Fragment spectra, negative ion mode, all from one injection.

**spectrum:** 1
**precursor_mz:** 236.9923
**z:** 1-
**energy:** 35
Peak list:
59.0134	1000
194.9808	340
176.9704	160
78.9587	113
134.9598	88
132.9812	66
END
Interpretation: Likely inorganic or metal-containing ion. RT = 598 s

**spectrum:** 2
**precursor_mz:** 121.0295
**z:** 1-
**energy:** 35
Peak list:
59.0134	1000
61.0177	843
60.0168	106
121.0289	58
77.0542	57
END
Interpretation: C7H5O2-; most likely C7H6O2 as [M-H]-. No structure assigned. RT = 598 s

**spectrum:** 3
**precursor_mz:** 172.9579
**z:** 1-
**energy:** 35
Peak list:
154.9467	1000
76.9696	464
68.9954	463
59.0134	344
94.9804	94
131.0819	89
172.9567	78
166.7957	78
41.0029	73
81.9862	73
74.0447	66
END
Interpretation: Likely inorganic or metal-containing ion. RT = 598 s

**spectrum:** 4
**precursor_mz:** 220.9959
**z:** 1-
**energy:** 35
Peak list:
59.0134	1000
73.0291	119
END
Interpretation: Fragments with one fitting formula: 73.0291 C3H5O2-, 59.0134 C2H3O2-. RT = 598 s

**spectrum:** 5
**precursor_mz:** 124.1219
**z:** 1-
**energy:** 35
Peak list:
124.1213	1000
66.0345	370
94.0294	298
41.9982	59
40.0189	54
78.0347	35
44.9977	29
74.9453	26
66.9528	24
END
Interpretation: Not annotated. RT = 599 s

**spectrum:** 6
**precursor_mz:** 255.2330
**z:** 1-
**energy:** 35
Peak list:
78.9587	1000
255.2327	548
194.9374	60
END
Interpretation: Ion formula probably C16H31O2-. Some main peaks are unassigned, so the spectrum may be mixed. RT = 599 s

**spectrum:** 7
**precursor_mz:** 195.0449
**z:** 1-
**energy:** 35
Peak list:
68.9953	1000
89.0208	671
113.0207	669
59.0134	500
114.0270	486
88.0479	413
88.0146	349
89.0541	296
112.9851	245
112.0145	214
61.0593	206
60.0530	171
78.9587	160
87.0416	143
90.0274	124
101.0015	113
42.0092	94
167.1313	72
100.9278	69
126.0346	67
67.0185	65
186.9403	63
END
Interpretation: Fragments with one fitting formula: 59.0134 C2H3O2-. RT = 599 s

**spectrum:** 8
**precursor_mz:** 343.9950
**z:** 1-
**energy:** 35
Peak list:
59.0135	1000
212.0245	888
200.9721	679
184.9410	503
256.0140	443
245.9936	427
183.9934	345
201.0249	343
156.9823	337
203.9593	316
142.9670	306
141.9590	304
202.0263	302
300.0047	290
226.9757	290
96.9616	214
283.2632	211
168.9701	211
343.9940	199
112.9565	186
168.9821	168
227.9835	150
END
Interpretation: Likely inorganic or metal-containing ion. RT = 599 s

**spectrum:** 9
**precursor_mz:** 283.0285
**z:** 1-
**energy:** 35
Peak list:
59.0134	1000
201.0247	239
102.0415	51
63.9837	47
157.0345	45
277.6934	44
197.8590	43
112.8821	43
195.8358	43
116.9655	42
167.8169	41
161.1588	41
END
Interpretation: Fragments with one fitting formula: 59.0134 C2H3O2-. Tentative formulas, best first: C12H11O6S-, score 0.35. The spectrum may be mixed. RT = 600 s

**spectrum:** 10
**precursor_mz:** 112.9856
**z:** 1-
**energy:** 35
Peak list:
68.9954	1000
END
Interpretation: Likely Trifluoroacetic acid, O=C(O)C(F)(F)F (C2HF3O2, [M-H]-). RT = 600 s.
Peak assignments: 68.9954 = CF3- (CO2 lost)
Ranked candidates for C2HF3O2 [M-H]-: Trifluoroacetic acid, O=C(O)C(F)(F)F (0.76); something else (0.24)

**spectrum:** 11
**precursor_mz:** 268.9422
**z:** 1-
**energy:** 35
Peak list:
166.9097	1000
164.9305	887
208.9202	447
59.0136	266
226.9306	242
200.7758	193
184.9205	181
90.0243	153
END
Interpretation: Likely inorganic or metal-containing ion. RT = 601 s

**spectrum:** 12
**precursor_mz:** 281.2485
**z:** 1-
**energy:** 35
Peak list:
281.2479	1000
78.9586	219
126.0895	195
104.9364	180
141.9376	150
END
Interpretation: Ion formula probably C18H33O2-. RT = 601 s

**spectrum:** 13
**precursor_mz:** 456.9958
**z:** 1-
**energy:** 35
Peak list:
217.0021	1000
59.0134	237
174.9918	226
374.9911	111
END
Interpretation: Likely metal adduct ion. RT = 602 s

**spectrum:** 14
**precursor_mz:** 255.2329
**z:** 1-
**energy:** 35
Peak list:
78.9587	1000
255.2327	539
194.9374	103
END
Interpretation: Ion formula probably C16H31O2-. Some main peaks are unassigned, so the spectrum may be mixed. RT = 604 s

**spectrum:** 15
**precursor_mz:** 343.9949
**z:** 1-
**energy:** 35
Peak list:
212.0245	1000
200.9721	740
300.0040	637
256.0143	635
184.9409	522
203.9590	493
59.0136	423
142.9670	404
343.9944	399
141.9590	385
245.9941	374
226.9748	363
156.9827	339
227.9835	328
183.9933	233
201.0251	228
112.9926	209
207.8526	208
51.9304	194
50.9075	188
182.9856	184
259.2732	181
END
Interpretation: Likely inorganic or metal-containing ion. RT = 604 s

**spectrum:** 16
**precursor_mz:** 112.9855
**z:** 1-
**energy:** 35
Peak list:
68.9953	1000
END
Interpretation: Likely Trifluoroacetic acid, O=C(O)C(F)(F)F (C2HF3O2, [M-H]-). Likely class: Carboxylic acids and derivatives. RT = 605 s.
Peak assignments: 68.9953 = CF3- (CO2 lost)
Ranked candidates for C2HF3O2 [M-H]-: Trifluoroacetic acid, O=C(O)C(F)(F)F (0.76); something else (0.24)

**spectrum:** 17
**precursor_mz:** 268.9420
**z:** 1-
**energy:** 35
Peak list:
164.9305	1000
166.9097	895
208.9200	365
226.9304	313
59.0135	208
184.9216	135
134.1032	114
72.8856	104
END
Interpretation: Likely inorganic or metal-containing ion. RT = 606 s

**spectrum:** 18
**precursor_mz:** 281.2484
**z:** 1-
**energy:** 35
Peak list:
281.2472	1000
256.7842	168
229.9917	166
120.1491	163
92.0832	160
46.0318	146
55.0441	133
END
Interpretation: Ion formula probably C18H33O2-. RT = 606 s

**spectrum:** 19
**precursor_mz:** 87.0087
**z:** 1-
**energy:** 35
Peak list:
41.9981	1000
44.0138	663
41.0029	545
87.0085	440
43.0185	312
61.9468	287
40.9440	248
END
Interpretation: Ion formula C3H3O3-; adduct and structure open. Some main peaks are unassigned, so the spectrum may be mixed. RT = 606 s

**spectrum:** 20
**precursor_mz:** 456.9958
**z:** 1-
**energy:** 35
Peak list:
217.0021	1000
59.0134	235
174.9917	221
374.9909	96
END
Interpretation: Likely metal adduct ion. RT = 607 s

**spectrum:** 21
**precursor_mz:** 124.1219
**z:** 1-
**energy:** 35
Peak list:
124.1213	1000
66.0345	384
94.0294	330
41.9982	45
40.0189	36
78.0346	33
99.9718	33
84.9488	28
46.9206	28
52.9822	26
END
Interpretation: Unknown. RT = 608 s

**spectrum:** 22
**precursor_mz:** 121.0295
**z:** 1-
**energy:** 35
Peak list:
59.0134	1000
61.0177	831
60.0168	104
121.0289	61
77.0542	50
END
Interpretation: C7H5O2-; most likely C7H6O2 as [M-H]-. No structure assigned. RT = 608 s

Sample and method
Species: Homo sapiens
Instrument: Thermo Orbitrap Fusion Lumos Tribrid
Material: bone marrow serum
Method: HILIC negative
Treatment: CD19 CAR T cell therapy
Clinical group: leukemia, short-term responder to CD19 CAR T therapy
Time: day 28 after CAR T infusion
Sample metadata: outcome: Short term responders
Title: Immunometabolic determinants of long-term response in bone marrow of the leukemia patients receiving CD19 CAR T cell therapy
